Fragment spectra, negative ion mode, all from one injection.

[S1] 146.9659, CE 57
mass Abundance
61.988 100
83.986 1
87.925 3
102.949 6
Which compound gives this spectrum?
Reads as inorganic or metal-containing ion. This scan alone may not settle the call. Estimated probability 0.78. It comes off at 2.2 min.

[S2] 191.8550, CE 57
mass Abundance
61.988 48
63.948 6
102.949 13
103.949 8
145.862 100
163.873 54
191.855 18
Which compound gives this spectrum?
Reads as inorganic or metal-containing ion. Estimated probability 0.80. It comes off at 2.3 min.

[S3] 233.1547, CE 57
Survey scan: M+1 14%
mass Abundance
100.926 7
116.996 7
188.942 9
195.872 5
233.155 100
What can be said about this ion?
Ion formula probably C15H21O2-. It comes off at 2.3 min.

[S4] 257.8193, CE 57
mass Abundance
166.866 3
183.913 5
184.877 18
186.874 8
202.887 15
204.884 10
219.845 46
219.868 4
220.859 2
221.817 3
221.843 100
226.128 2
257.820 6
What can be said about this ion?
Reads as inorganic or metal-containing ion. Estimated probability 0.80. It comes off at 2.3 min.

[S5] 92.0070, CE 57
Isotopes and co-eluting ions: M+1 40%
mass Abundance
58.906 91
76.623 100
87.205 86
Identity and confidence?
Ion formula probably C2H3O4-. The selected precursor is its M+1 isotope peak. It comes off at 2.4 min.

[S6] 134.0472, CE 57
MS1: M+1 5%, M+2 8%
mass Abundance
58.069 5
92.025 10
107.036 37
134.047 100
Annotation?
Tentatively Adenine, Nc1nc[nH]c2ncnc1-2 (C5H5N5, [M-H]-). Estimated probability 0.63. It comes off at 2.4 min.
Fragment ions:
  92.025 C4H2N3-
  107.036 C4H3N4-
  134.047 C5H4N5- (precursor)
Ranked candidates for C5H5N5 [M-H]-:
  63% Adenine, Nc1nc[nH]c2ncnc1-2
  14% 1H-Pyrazolo[3,4-d]pyrimidin-4-amine, Nc1ncnc2[nH]ncc12
  23% not listed

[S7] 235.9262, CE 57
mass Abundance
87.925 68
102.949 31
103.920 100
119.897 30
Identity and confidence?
Reads as inorganic or metal-containing ion. Estimated probability 0.65. It comes off at 2.4 min.

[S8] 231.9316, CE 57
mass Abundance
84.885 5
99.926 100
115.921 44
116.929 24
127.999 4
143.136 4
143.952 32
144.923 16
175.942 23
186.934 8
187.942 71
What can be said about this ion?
Reads as inorganic or metal-containing ion. Estimated probability 0.80. It comes off at 2.4 min.

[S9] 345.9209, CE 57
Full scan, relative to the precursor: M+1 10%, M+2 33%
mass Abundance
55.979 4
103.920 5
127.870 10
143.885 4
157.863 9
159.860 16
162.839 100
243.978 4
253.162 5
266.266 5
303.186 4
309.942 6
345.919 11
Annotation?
Reads as inorganic or metal-containing ion. Estimated probability 0.80. It comes off at 2.5 min.

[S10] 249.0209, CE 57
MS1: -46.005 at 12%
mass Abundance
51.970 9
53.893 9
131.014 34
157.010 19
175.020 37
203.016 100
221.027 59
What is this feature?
Reads as calcium adduct ion (CaC8H14O4Cl-). Estimated probability 0.71. It comes off at 2.8 min.

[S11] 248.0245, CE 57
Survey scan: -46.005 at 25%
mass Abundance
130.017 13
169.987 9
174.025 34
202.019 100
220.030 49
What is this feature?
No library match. No formula scored well. Precursor loses CO to 220.030, CH2O2 to 202.019, C2H2O3 to 174.025. It comes off at 2.9 min.

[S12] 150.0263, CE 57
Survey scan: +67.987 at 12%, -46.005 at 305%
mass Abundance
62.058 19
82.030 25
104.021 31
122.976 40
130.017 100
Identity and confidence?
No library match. No formula scored well. Precursor loses CH2O2 to 104.021. It comes off at 3.0 min.

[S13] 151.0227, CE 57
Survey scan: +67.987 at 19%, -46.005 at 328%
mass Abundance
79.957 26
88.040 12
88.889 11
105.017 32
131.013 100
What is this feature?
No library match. No formula scored well. Precursor loses CH2O2 to 105.017. It comes off at 3.1 min.

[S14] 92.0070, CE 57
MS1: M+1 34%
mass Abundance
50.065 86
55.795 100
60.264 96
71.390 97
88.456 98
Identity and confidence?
Ion formula probably C2H3O4-. The selected precursor is its M+1 isotope peak. It comes off at 3.1 min.

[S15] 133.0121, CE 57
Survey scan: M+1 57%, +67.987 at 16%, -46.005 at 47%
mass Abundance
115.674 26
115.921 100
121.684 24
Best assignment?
Reads as inorganic or metal-containing ion. This scan alone may not settle the call. Estimated probability 0.78. It comes off at 3.1 min.

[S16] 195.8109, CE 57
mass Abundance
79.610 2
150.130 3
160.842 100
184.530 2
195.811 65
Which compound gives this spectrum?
Reads as inorganic or metal-containing ion. This scan alone may not settle the call. Estimated probability 0.78. It comes off at 3.1 min.

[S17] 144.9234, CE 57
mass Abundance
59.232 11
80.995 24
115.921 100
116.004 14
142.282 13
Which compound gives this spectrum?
Reads as iron adduct ion (FeC2HO4-). This scan alone may not settle the call. Estimated probability 0.94. The spectrum may be mixed. It comes off at 3.2 min.

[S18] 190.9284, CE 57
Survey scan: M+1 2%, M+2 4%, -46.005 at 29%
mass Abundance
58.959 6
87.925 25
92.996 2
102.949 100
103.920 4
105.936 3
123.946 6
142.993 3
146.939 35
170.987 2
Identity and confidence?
Reads as inorganic or metal-containing ion. Estimated probability 0.80. It comes off at 3.2 min.

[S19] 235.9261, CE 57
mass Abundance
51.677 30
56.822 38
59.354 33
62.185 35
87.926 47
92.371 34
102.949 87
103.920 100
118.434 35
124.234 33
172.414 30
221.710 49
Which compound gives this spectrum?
Reads as inorganic or metal-containing ion. Estimated probability 0.80. It comes off at 3.4 min.

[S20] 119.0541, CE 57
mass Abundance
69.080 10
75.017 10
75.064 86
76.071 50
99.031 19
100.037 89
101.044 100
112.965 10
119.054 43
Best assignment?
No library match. No formula scored well. Precursor loses H2O to 101.044, CO2 to 75.064. It comes off at 3.4 min.

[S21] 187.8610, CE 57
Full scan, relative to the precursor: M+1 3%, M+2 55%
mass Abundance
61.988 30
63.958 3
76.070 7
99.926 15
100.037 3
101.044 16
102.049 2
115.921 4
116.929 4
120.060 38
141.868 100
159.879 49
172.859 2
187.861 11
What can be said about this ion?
Reads as inorganic or metal-containing ion. Estimated probability 0.80. It comes off at 3.4 min.

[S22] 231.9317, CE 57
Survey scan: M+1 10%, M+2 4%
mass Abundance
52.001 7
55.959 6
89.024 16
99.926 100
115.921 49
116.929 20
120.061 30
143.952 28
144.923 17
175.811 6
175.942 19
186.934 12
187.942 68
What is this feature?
Reads as inorganic or metal-containing ion. Estimated probability 0.80. It comes off at 3.5 min.

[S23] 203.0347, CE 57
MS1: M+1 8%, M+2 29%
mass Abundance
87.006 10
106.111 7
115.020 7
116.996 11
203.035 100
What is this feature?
Ion formula probably C11H7O4-. It comes off at 3.5 min.

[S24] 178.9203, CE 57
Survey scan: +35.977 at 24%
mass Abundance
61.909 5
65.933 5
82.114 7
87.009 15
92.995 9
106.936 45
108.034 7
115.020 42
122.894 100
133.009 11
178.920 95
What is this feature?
Reads as inorganic or metal-containing ion. Estimated probability 0.80. It comes off at 3.6 min.

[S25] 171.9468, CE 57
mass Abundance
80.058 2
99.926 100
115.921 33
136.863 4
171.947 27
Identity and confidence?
Reads as inorganic or metal-containing ion. Estimated probability 0.80. It comes off at 3.6 min.

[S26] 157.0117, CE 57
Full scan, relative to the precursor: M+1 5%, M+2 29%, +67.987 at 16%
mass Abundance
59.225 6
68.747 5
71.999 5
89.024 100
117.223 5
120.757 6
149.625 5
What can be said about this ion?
Ion formula probably C4H6NaO5-. This ion alone may not settle the call. Estimated probability 0.78. It comes off at 3.7 min.
Fragment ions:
  89.024 C3H5O3-

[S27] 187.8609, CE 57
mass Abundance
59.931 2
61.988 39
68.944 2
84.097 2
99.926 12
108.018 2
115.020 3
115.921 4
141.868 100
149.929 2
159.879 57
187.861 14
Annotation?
Reads as inorganic or metal-containing ion. Estimated probability 0.80. It comes off at 3.8 min.

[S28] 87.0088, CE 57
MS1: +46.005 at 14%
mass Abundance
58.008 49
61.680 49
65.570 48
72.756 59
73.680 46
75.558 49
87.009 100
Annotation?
Composition C3H3O3-; not identified further. This scan alone may not settle the call. Much of the strong signal is not assigned to this ion. It comes off at 3.8 min.

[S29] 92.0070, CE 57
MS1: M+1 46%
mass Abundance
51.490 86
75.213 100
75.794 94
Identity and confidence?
Ion formula probably C2H3O4-. The selected precursor is its M+1 isotope peak. It comes off at 3.8 min.

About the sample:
Instrument: Thermo Q Exactive HF hybrid Orbitrap
Sample: run type: blank
Study: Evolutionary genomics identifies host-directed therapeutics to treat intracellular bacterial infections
